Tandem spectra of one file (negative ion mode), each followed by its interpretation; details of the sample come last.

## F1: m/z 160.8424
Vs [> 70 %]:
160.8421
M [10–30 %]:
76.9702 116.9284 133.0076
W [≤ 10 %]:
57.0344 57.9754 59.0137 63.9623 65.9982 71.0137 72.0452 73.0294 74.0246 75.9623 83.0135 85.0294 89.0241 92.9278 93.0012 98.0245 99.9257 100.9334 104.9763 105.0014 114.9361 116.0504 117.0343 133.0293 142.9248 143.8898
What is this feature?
Unknown. Collision energy 30.

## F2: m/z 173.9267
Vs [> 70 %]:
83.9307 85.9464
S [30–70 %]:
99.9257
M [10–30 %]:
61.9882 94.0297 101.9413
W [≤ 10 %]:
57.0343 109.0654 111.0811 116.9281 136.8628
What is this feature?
Reads as inorganic or metal-containing ion. (p = 0.80). Collision energy 40.

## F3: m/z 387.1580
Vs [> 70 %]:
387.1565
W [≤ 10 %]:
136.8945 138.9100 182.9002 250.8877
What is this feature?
Composition C20H23N2O6-; not identified further. A better scan would help confirm this. Collision energy 15.

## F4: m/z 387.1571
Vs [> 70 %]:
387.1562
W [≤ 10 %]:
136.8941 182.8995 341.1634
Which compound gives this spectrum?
Composition C20H23N2O6-; not identified further. A better scan would help confirm this. Collision energy 25.

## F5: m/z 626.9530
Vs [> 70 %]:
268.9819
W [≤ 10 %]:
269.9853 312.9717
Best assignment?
Reads as inorganic or metal-containing ion. (p = 0.80). Collision energy 25.

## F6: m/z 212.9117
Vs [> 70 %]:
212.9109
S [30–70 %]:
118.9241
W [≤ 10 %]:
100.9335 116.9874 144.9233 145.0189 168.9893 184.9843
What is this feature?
Reads as inorganic or metal-containing ion. (p = 0.80). Collision energy 15.

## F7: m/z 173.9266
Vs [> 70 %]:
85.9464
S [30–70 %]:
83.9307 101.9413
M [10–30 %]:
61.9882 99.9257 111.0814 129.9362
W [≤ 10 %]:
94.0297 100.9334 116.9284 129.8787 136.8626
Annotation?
Reads as inorganic or metal-containing ion. (p = 0.80). Collision energy 25.

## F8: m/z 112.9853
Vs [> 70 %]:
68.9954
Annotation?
Likely formula C2HF3O2 ([M-H]-, ion C2F3O2-). Likely class: Carboxylic acids and derivatives. (p = 0.89). Collision energy 50.
Assigned peaks: 68.9954: CF3- (loss of CO2)
Possible structures for C2HF3O2 [M-H]- (probability): Trifluoroacetic acid, O=C(O)C(F)(F)F (0.44) | 2,2-difluoro-2-hydroxyacetyl fluoride, O=C(F)C(O)(F)F (0.05) | 3,3,4-trifluorodioxetane, FC1OOC1(F)F (0.03) | other (0.48)

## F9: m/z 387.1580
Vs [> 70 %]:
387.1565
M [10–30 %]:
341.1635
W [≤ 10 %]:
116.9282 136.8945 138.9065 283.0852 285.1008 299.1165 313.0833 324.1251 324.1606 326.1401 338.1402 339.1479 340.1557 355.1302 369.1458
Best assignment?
Likely formula C20H24N2O6 ([M-H]-, ion C20H23N2O6-). Collision energy 40.

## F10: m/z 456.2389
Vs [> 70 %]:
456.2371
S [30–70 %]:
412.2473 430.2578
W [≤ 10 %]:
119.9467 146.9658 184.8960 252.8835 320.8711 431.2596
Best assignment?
Ion formula probably C26H34NO6-. (p = 0.54). Collision energy 15.
Assigned peaks: 412.2473: C25H34NO4- (loss of CO2) | 456.2371: C26H34NO6- (precursor)

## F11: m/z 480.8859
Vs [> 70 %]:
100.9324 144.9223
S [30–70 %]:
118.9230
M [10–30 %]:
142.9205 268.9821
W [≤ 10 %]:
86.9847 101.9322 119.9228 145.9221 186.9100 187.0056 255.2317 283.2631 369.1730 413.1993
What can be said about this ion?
Reads as inorganic or metal-containing ion. (p = 0.80). Collision energy 25.

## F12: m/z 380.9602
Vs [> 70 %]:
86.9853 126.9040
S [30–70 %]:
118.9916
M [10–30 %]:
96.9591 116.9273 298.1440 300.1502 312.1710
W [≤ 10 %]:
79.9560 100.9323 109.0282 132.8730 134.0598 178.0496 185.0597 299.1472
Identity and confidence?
Reads as inorganic or metal-containing ion. A better scan would help confirm this. (p = 0.78). Collision energy 50.

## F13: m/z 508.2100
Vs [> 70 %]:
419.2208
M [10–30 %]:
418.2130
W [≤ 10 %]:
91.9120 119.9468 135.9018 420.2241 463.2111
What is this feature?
Tentative formulas, best first: C27H30N3O7- (64% of fragment height). Collision energy 40.

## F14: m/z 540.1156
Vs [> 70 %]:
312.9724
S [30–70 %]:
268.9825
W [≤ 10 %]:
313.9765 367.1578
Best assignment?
Tentative formulas, best first: C26H22NO12- (95% of fragment height). Collision energy 10.

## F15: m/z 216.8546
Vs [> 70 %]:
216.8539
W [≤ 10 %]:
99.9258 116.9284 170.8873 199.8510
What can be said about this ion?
Reads as inorganic or metal-containing ion. (p = 0.80). Collision energy 10.

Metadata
Source given for the study: Homo sapiens
Study: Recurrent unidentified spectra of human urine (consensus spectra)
